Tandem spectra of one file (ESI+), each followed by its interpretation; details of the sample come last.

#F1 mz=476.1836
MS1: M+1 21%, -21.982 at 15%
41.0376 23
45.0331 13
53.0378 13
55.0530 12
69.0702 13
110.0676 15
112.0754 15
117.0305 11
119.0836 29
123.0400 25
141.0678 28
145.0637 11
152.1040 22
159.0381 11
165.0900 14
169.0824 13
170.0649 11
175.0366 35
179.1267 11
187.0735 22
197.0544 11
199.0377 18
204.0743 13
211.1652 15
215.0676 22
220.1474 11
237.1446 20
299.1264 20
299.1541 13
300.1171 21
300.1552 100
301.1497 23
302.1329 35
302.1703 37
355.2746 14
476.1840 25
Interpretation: Formula candidates: C19H30N3O11+ (92% of fragment height). Mass differences fit C6H8O6 to 300.1552. Fragments with one fitting formula: 69.0702 C5H9+, 55.0530 C4H7+, 45.0331 C2H5O+, 41.0376 C3H5+. It comes off at 584 s. Collision energy 20.

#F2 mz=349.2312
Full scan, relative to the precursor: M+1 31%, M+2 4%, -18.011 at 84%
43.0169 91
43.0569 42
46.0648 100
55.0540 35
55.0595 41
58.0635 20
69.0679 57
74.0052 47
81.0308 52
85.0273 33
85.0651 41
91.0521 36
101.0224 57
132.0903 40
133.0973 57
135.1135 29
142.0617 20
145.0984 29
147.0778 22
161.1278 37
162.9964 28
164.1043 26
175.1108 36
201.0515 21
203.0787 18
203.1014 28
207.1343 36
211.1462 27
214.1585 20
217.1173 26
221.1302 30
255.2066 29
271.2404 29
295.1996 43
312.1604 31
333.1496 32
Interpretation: Ion formula probably C21H33O4+. This scan alone may not settle the call. Much of the strong signal is not assigned to this ion. It comes off at 584 s. Collision energy 20.

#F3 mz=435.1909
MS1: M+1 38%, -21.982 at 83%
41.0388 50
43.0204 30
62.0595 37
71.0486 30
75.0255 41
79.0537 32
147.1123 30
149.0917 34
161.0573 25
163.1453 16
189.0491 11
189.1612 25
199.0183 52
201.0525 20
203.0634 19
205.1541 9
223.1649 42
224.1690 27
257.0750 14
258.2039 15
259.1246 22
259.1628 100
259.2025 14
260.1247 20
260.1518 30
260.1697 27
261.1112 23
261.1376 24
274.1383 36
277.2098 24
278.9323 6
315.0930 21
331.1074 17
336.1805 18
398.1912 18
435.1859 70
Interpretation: Mass differences fit C6H8O6 to 259.1628. Fragments with one fitting formula: 62.0595 C2H8NO+, 41.0388 C3H5+. It comes off at 584 s. Collision energy 20.

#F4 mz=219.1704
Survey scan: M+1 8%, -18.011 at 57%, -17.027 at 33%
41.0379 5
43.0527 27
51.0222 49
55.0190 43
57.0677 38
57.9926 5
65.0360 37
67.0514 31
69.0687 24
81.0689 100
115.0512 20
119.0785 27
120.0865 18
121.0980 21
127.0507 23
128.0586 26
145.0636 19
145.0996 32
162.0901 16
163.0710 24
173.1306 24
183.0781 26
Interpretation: The ion is C15H23O+. This scan alone may not settle the call. It comes off at 584 s. Collision energy 20.
Chance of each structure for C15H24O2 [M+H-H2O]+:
3,5-Di-tert-butyl-4-hydroxybenzyl alcohol, CC(C)(C)c1cc(CO)cc(C(C)(C)C)c1O: 21%
not listed: 79%
Annotated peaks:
173.1306 C13H17+
145.0996 C11H13+
81.0689 C6H9+
69.0687 C5H9+
57.0677 C4H9+
55.0190 C3H3O+
51.0222 C4H3+
43.0527 C3H7+
41.0379 C3H5+

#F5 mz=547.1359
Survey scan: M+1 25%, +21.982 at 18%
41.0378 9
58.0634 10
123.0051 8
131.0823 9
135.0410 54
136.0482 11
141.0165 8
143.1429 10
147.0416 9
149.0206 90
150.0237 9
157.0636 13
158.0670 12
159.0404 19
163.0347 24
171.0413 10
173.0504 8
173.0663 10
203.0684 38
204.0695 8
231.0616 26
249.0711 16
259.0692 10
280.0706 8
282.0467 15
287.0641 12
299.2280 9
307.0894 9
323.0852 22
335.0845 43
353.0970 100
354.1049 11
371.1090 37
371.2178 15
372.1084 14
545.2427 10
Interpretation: Ion formula probably C26H27O13+. This scan alone may not settle the call. It comes off at 585 s. Collision energy 20.

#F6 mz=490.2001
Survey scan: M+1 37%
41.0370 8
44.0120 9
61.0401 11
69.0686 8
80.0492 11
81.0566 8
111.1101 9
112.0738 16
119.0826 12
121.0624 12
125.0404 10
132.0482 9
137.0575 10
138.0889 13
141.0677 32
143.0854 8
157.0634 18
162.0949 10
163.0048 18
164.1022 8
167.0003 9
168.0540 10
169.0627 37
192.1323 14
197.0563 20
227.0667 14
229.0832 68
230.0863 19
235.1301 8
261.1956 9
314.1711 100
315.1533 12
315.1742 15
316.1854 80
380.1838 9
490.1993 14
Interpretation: Formula candidates: C20H32N3O11+ (96% of fragment height). Mass differences fit C6H8O6 to 314.1711. Fragments with one fitting formula: 69.0686 C5H9+, 41.0370 C3H5+. It comes off at 585 s. Collision energy 20.

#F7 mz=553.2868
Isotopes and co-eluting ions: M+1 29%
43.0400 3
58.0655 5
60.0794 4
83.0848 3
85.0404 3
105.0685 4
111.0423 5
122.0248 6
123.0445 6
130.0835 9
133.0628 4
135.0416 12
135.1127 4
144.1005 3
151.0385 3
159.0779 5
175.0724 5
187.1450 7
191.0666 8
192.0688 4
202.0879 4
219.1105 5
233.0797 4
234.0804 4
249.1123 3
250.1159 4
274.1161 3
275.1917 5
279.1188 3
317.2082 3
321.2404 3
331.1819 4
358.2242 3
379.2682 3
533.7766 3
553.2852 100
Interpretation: Fragments with one fitting formula: 85.0404 C3H5N2O+, 83.0848 C6H11+, 60.0794 C3H10N+, 58.0655 C3H8N+. It comes off at 585 s. Collision energy 20.

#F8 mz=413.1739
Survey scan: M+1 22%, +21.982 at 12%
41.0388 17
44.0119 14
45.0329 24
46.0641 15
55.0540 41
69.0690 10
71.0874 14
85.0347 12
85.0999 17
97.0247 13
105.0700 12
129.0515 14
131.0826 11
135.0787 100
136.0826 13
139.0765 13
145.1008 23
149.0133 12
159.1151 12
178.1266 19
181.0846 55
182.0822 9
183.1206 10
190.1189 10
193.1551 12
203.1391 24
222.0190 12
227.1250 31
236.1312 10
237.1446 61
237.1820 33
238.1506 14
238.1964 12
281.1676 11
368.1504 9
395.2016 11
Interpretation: Mass differences fit C6H8O6 to 237.1446. Fragments with one fitting formula: 85.0999 C6H13+, 69.0690 C5H9+, 55.0540 C4H7+, 46.0641 C2H8N+, 45.0329 C2H5O+, 41.0388 C3H5+. It comes off at 585 s. Collision energy 20.

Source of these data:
Organism or sample type: Homo sapiens
Mass spectrometer: Bruker TIMS tof MS
Extract: untreated raw urine
Material: urine
Sample metadata: factor: Metabolite peak Area; sample source: Urine
Project: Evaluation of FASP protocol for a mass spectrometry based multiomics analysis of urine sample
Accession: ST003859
